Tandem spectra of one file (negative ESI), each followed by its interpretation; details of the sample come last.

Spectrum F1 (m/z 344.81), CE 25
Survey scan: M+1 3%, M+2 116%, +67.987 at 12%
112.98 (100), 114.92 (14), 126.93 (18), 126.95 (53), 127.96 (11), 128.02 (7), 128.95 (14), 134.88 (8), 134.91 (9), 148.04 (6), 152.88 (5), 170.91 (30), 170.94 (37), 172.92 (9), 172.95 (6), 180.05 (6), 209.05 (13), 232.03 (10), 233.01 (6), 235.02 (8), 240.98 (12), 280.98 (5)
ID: Likely inorganic or metal-containing ion. A better scan would help confirm this. RT = 1.2 min

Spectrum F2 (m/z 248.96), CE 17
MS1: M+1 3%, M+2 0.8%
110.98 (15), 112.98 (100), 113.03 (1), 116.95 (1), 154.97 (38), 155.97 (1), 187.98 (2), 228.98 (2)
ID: Likely inorganic or metal-containing ion. A better scan would help confirm this. RT = 1.3 min

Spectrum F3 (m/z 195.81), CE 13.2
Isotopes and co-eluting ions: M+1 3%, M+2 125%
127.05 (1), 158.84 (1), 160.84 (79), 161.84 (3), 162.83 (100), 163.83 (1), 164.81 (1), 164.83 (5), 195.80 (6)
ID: Likely inorganic or metal-containing ion. A better scan would help confirm this. RT = 1.4 min

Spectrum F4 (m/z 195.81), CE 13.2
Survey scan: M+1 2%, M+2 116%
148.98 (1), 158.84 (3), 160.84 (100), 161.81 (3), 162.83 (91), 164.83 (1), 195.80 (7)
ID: Likely inorganic or metal-containing ion. A better scan would help confirm this. RT = 2.3 min

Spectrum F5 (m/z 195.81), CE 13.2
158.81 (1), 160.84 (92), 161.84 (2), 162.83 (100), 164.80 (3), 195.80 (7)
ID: Likely inorganic or metal-containing ion. A better scan would help confirm this. RT = 3.5 min

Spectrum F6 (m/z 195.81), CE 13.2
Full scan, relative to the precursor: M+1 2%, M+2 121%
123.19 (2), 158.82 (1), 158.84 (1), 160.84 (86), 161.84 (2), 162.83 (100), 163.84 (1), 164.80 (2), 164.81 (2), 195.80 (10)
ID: Likely inorganic or metal-containing ion. A better scan would help confirm this. RT = 3.9 min

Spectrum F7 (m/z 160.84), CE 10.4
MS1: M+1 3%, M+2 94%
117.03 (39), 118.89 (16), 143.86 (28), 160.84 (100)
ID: Likely inorganic or metal-containing ion. A better scan would help confirm this. RT = 4.2 min

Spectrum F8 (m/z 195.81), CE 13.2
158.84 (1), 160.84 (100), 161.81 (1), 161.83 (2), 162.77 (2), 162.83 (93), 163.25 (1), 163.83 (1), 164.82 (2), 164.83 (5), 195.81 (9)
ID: Likely inorganic or metal-containing ion. A better scan would help confirm this. RT = 4.6 min

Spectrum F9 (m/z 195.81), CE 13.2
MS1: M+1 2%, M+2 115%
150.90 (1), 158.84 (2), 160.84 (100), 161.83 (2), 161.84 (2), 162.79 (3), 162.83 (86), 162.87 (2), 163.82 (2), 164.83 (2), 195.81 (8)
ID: Likely inorganic or metal-containing ion. A better scan would help confirm this. RT = 5.6 min

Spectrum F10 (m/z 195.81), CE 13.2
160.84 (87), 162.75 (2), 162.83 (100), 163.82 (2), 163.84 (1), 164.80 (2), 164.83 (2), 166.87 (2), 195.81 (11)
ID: Likely inorganic or metal-containing ion. A better scan would help confirm this. RT = 6.2 min

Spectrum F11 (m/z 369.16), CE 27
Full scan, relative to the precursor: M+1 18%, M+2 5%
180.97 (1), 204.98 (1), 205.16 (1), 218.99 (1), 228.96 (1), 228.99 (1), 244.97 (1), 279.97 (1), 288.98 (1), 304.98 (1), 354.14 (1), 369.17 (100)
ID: Best ion formula, uncertain: C22H25O5-. A better scan would help confirm this. RT = 6.6 min

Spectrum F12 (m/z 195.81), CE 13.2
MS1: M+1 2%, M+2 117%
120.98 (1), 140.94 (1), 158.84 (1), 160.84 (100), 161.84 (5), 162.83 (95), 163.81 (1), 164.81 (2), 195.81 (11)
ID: Likely inorganic or metal-containing ion. A better scan would help confirm this. RT = 7.2 min

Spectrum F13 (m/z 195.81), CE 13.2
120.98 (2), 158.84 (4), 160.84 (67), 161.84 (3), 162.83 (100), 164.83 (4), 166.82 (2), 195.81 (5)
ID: Likely inorganic or metal-containing ion. A better scan would help confirm this. RT = 7.8 min

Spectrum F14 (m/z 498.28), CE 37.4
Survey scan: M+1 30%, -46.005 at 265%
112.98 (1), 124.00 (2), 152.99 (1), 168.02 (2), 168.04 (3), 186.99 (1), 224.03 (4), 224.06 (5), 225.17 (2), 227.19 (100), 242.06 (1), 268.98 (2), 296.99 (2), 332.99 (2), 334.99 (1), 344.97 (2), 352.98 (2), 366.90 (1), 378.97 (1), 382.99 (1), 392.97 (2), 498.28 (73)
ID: Ion formula C22H45NO9P-; adduct and structure open. Another ion of the same compound would help confirm this. RT = 7.9 min

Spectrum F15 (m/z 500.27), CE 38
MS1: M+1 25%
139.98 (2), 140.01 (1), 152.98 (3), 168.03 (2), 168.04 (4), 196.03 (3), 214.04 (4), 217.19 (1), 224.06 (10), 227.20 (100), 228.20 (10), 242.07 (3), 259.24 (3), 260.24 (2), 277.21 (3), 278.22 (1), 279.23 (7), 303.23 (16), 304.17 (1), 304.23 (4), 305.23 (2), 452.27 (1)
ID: Best ion formula, uncertain: C23H44NNaO7P-. Another ion of the same compound would help confirm this. RT = 8.2 min

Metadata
Organism: Homo sapiens
MS platform: Agilent 6550 QTOF
This injection: material: follicular fluid; method: RPLC negative mode; sample source: Follicular fluid; fertility status: Control
Dataset: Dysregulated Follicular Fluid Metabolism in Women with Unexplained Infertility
